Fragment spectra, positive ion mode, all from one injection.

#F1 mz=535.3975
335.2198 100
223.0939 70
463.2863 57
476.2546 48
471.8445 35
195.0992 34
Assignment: Best ion formula, uncertain: C32H55O6+. A better scan would help confirm this. Eluted at 507 s.

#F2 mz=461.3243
461.3215 100 C26H46NaO5+ (precursor)
373.3076 45 C23H42NaO2+ (loss of C3H4O3)
401.3019 42 C24H42NaO3+ (loss of C2H4O2)
357.3133 31 C23H42NaO+
269.9756 4
81.0700 4 C6H9+
69.0702 4 C5H9+
135.1173 3 C10H15+
126.9285 3
137.9189 2
Assignment: Likely formula C26H46O5 ([M+Na]+, ion C26H46NaO5+). Eluted at 508 s.

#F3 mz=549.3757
549.3745 100 C30H54NaO7+ (precursor)
211.0942 41 C9H16NaO4+
339.2899 8 C21H39O3+
95.0852 8 C7H11+
81.0699 6 C6H9+
69.0701 6 C5H9+
97.1011 6 C7H13+
503.2428 5
321.1643 4
521.2557 4
67.0545 4 C5H7+
489.2271 4
493.2216 4
477.2665 3
267.1210 3 C12H20NaO5+
121.1005 3 C9H13+
445.7814 3
57.0704 3 C4H9+
Assignment: Best ion formula, uncertain: C30H54NaO7+. Eluted at 508 s.

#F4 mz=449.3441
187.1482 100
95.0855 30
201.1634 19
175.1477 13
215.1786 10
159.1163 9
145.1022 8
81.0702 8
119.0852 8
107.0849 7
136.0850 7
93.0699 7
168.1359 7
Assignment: Low-mass fragments fit 159.1163 C12H15+, 119.0852 C9H11+, 95.0855 C7H11+, 93.0699 C7H9+, 81.0702 C6H9+. Eluted at 517 s.

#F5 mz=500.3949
209.1171 100 C12H17O3+
167.1068 63 C10H15O2+
459.3224 47
81.0700 41 C6H9+
191.1062 27 C12H15O2+
149.0962 17 C10H13O+
101.0599 16 C5H9O2+
257.0281 16
163.1117 16 C11H15O+
227.1270 13 C12H19O4+
181.1222 10 C11H17O2+
258.0329 9
121.1012 7 C9H13+
129.0544 7 C6H9O3+
57.0705 7 C4H9+
111.0805 6 C7H11O+
165.0178 6 C8H5O4+
173.0965 5 C12H13O+
Assignment: Likely formula C28H50O6 ([M+NH4]+, ion C28H54NO6+). Eluted at 526 s.

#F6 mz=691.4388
209.0783 100 C9H14NaO4+
691.4296 40
97.1012 17 C7H13+
95.0856 15 C7H11+
81.0700 14 C6H9+
123.0805 13 C8H11O+
125.0964 12 C8H13O+
211.0939 11 C9H16NaO4+
57.0702 10 C4H9+
435.1954 10
59.0496 8 C3H7O+
219.2481 7
188.1224 6
249.9202 6
137.1262 6
71.0860 6 C5H11+
60.0546 5
Assignment: Likely formula C37H64O10 ([M+Na]+, ion C37H64NaO10+). Another ion of the same compound would help confirm this. Eluted at 531 s.

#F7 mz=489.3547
489.3550 100 C28H50NaO5+ (precursor)
401.3026 40 C24H42NaO3+ (loss of C4H8O2)
373.3085 39 C23H42NaO2+
357.3125 31 C23H42NaO+
419.3096 5
324.0827 4
170.0049 4
176.0388 4
179.8203 3
Assignment: Best ion formula, uncertain: C28H50NaO5+. A better scan would help confirm this. Eluted at 534 s.

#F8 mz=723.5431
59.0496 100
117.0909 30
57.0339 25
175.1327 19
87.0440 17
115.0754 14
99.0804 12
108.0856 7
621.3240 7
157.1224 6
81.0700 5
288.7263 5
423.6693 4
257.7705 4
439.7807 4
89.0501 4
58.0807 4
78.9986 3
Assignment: Candidate ion formulas, none certain: C41H76N2O6P+ (score 0.46, explains 68%). Low-mass fragments fit 157.1224 C9H17O2+, 117.0909 C6H13O2+, 115.0754 C6H11O2+, 99.0804 C6H11O+, 87.0440 C4H7O2+, 81.0700 C6H9+, 59.0496 C3H7O+, 57.0339 C3H5O+. Eluted at 537 s.

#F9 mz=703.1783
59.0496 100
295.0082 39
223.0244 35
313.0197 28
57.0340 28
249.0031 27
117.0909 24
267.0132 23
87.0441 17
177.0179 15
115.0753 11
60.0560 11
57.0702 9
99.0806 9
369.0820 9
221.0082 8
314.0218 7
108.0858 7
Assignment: Candidate ion formulas, none certain: C23H35N4O21+ (score 0.09, explains 94%). Low-mass fragments fit 117.0909 C6H13O2+, 115.0753 C6H11O2+, 99.0806 C6H11O+, 87.0441 C4H7O2+, 59.0496 C3H7O+, 57.0702 C4H9+, 57.0340 C3H5O+. Eluted at 539 s.

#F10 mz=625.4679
125.0961 100 C8H13O+
189.1121 79 C9H17O4+
97.1012 78 C7H13+
71.0859 34 C5H11+
83.0857 33 C6H11+
369.2273 33 C20H33O6+
153.0913 31 C9H13O2+
95.0855 29 C7H11+
81.0700 29 C6H9+
57.0704 26 C4H9+
107.0855 24 C8H11+
625.4639 21 C36H65O8+ (precursor)
55.0546 21 C4H7+
143.1065 19 C8H15O2+
85.1013 18 C6H13+
67.0546 18 C5H7+
69.0703 15 C5H9+
109.1009 13 C8H13+
Assignment: Best ion formula, uncertain: C36H65O8+. Another ion of the same compound would help confirm this. Eluted at 539 s.

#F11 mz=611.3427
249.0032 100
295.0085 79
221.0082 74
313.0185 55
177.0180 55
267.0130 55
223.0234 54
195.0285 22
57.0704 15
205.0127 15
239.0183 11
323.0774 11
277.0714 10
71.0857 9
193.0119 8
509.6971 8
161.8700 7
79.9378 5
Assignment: Candidate ion formulas, none certain: C32H51O11+ (score 0.86, explains 81%). The first would be C32H50O11 as [M+H]+. Assuming C32H51O11+: fragments: 313.0185 C12H9O10+, 295.0085 C12H7O9+, 277.0714 C14H13O6+, 267.0130 C11H7O8+, 239.0183 C10H7O7+, 223.0234 C10H7O6+, 195.0285 C9H7O5+, 177.0180 C9H5O4+, 71.0857 C5H11+, 57.0704 C4H9+. Eluted at 544 s.

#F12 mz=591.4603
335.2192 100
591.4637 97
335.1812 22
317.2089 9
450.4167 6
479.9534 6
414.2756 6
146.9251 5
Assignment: Best ion formula, uncertain: C36H63O6+. Another ion of the same compound would help confirm this. Eluted at 545 s.

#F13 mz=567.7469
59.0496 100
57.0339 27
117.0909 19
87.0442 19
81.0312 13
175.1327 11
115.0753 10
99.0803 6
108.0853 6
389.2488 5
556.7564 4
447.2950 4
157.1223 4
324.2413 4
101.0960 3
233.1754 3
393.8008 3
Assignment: Low-mass fragments fit 117.0909 C6H13O2+, 115.0753 C6H11O2+, 99.0803 C6H11O+, 87.0442 C4H7O2+, 59.0496 C3H7O+, 57.0339 C3H5O+. Eluted at 585 s.

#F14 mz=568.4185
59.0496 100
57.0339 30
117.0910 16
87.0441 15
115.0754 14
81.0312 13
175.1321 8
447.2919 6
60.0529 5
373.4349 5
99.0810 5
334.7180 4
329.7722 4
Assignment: Candidate ion formulas, none certain: C36H58NO2S+ (score 0.38, explains 58%); C30H59NNaO7+ (score 0.27, explains 65%). Low-mass fragments fit 117.0910 C6H13O2+, 115.0754 C6H11O2+, 87.0441 C4H7O2+, 59.0496 C3H7O+, 57.0339 C3H5O+. Eluted at 586 s.

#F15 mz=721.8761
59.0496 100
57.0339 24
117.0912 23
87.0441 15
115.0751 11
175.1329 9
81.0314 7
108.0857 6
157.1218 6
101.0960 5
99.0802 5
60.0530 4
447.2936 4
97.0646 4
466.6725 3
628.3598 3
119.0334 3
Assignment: Low-mass fragments fit 157.1218 C9H17O2+, 117.0912 C6H13O2+, 115.0751 C6H11O2+, 101.0960 C6H13O+, 99.0802 C6H11O+, 87.0441 C4H7O2+, 59.0496 C3H7O+, 57.0339 C3H5O+. Eluted at 587 s.

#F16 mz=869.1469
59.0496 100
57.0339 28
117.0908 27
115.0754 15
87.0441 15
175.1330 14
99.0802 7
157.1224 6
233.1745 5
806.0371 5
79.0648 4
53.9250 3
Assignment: Low-mass fragments fit 157.1224 C9H17O2+, 117.0908 C6H13O2+, 115.0754 C6H11O2+, 99.0802 C6H11O+, 87.0441 C4H7O2+, 59.0496 C3H7O+, 57.0339 C3H5O+. Eluted at 593 s.

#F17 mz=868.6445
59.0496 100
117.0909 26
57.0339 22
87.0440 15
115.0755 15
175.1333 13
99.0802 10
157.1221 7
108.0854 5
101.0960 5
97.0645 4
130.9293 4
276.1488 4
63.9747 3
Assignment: Low-mass fragments fit 157.1221 C9H17O2+, 117.0909 C6H13O2+, 115.0755 C6H11O2+, 99.0802 C6H11O+, 87.0440 C4H7O2+, 59.0496 C3H7O+, 57.0339 C3H5O+. Eluted at 594 s.

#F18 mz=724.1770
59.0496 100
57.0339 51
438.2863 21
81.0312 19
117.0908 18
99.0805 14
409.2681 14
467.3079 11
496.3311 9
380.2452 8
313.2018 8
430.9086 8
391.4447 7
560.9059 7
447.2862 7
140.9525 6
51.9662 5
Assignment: Low-mass fragments fit 117.0908 C6H13O2+, 99.0805 C6H11O+, 59.0496 C3H7O+, 57.0339 C3H5O+. Eluted at 594 s.

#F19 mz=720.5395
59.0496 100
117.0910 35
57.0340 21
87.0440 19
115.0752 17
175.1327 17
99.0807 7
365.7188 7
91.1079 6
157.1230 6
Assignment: Candidate ion formulas, none certain: C42H74NO8+ (score 0.41, explains 72%). Low-mass fragments fit 117.0910 C6H13O2+, 115.0752 C6H11O2+, 99.0807 C6H11O+, 87.0440 C4H7O2+, 59.0496 C3H7O+. Eluted at 595 s.

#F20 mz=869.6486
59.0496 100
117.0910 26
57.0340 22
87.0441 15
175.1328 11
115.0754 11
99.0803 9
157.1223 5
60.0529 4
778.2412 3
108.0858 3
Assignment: Low-mass fragments fit 157.1223 C9H17O2+, 117.0910 C6H13O2+, 115.0754 C6H11O2+, 99.0803 C6H11O+, 87.0441 C4H7O2+, 59.0496 C3H7O+, 57.0340 C3H5O+. Eluted at 597 s.

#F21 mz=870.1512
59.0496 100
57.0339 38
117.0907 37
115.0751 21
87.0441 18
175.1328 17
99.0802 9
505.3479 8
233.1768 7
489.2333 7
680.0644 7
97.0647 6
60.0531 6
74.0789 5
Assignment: Low-mass fragments fit 117.0907 C6H13O2+, 115.0751 C6H11O2+, 99.0802 C6H11O+, 97.0647 C6H9O+, 87.0441 C4H7O2+, 59.0496 C3H7O+, 57.0339 C3H5O+. Eluted at 598 s.

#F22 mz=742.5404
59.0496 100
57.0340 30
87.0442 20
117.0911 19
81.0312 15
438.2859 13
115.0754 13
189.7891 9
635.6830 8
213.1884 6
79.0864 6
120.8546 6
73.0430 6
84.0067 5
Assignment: Low-mass fragments fit 117.0911 C6H13O2+, 115.0754 C6H11O2+, 87.0442 C4H7O2+, 59.0496 C3H7O+, 57.0340 C3H5O+. Eluted at 613 s.

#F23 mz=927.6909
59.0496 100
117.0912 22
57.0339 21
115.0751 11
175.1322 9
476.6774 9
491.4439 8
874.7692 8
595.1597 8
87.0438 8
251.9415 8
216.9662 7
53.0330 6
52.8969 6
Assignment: Low-mass fragments fit 117.0912 C6H13O2+, 115.0751 C6H11O2+, 87.0438 C4H7O2+, 59.0496 C3H7O+, 57.0339 C3H5O+. Eluted at 624 s.

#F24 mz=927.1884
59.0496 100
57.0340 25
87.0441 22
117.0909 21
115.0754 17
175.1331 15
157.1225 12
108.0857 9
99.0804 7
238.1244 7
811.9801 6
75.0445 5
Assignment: Low-mass fragments fit 157.1225 C9H17O2+, 117.0909 C6H13O2+, 115.0754 C6H11O2+, 99.0804 C6H11O+, 87.0441 C4H7O2+, 75.0445 C3H7O2+, 59.0496 C3H7O+, 57.0340 C3H5O+. Eluted at 625 s.

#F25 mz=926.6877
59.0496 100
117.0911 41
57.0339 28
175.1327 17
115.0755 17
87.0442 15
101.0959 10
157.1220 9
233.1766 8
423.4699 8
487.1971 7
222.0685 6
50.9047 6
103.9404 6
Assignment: Low-mass fragments fit 157.1220 C9H17O2+, 117.0911 C6H13O2+, 115.0755 C6H11O2+, 101.0959 C6H13O+, 87.0442 C4H7O2+, 59.0496 C3H7O+, 57.0339 C3H5O+. Eluted at 625 s.

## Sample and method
Source given for the study: environmental samples
Acquired on: Q Exactive
Preparation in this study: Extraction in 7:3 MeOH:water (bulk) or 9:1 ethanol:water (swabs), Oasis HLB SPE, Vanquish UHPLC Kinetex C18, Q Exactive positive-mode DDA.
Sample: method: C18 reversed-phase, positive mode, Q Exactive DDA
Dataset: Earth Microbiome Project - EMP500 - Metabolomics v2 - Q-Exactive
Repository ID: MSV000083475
